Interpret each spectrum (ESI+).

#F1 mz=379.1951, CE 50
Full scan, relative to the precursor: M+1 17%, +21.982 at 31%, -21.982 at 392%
52.0266:8 62.9817:9 90.8953:7 132.9876:27[C2HN2O5+] 151.0840:100[C6H12N2NaO+] 169.0949:27[C6H14N2NaO2+] 251.1008:68[C10H16N2NaO4+ (loss of C6H12N2O)] 362.1673:9 379.1967:48[C16H28N4NaO5+ (precursor)]
Assignment: Best ion formula, uncertain: C16H28N4NaO5+. Elutes at 512 s.
Ranked candidates for C16H28N4O5 [M+Na]+: PyroGlu-Val-Lys, CC(C)C(NC(=O)C1CCC(=O)N1)C(=O)NC(CCCCN)C(=O)O, p=0.21; other, p=0.79

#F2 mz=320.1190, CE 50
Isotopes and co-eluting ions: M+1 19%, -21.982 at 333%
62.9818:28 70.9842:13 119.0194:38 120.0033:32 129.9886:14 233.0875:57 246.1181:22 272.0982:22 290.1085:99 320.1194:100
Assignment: Neutral losses: CH2O to 290.1085, C2H2O3 to 246.1181. Elutes at 512 s.

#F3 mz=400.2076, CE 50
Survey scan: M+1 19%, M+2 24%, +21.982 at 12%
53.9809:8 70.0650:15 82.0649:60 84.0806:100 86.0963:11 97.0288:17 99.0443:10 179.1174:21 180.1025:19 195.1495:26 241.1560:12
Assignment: Low-mass fragments fit 99.0443 C5H7O2+, 86.0963 C5H12N+, 84.0806 C5H10N+, 82.0649 C5H8N+, 70.0650 C4H8N+. Elutes at 513 s.

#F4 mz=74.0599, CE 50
45.9042:7 46.0651:7[C2H8N+ (loss of CO)] 56.0494:77[C3H6N+ (loss of H2O)] 57.0334:36[C3H5O+ (loss of NH3)] 69.8323:6 74.0600:100[C3H8NO+ (precursor)]
Assignment: Ion C3H8NO+, likely [M+H]+ of C3H7NO; structure open. Elutes at 514 s.
Ranked candidates for C3H7NO [M+H]+: Aminoacetone, CC(=O)CN, p=0.23; Propanamide, CCC(N)=O, p=0.08; 2-aminoprop-2-en-1-ol, C=C(N)CO, p=0.06; 3-Aminopropanal, NCCC=O, p=0.04; other, p=0.59

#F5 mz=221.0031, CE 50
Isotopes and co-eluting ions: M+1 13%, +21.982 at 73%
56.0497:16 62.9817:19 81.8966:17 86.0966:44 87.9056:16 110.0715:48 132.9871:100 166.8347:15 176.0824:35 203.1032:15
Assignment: No confident match or formula. Elutes at 514 s.

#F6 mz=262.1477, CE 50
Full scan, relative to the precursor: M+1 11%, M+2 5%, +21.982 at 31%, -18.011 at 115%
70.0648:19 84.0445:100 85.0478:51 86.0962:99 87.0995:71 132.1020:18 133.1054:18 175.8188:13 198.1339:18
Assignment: Tentatively gamma-Glutamylleucine, CC(C)CC(NC(=O)CCC(N)C(=O)O)C(=O)O or a related isomer (C11H20N2O5, [M+H]+). Likely class: Carboxylic acids and derivatives. The selected precursor is its M+1 isotope peak. Elutes at 514 s.

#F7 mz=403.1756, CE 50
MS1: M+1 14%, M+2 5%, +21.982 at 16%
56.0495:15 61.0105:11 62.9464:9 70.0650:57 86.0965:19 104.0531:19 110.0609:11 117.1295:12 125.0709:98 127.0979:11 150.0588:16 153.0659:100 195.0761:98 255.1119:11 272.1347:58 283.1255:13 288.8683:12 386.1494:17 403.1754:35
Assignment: Candidate ion formulas, none certain: C15H27N6O5S+ (77% of fragment height). Neutral losses: NH3 to 386.1494. Low-mass fragments fit 153.0659 C7H9N2O2+, 127.0979 C5H11N4+, 125.0709 C6H9N2O+, 86.0965 C5H12N+, 70.0650 C4H8N+, 56.0495 C3H6N+. Elutes at 514 s.

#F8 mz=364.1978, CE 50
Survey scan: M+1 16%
70.0650:88[C4H8N+] 84.0811:11[C5H10N+] 86.0966:10[C5H12N+] 96.0808:100[C6H10N+] 98.0964:26[C6H12N+] 110.0715:18[C5H8N3+] 112.0870:11[C5H10N3+] 141.1024:16[C7H13N2O+] 156.0761:9[C6H10N3O2+] 162.0921:15[C10H12NO+] 181.0973:8[C9H13N2O2+ (loss of C8H13N3O2)] 305.1497:34[C16H21N2O4+ (loss of CH5N3)] 364.2004:23[C17H26N5O4+ (precursor)]
Assignment: Ion C17H26N5O4+, likely [M+H]+ of C17H25N5O4; structure open. Likely class: Carboxylic acids and derivatives. Elutes at 514 s.

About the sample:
Organism or sample type: Escherichia coli
MS platform: Thermo Orbitrap Exploris 240
Strain: clinical isolate
Dose: 4x MIC
Material: culture supernatant
Time: 2 h
Title: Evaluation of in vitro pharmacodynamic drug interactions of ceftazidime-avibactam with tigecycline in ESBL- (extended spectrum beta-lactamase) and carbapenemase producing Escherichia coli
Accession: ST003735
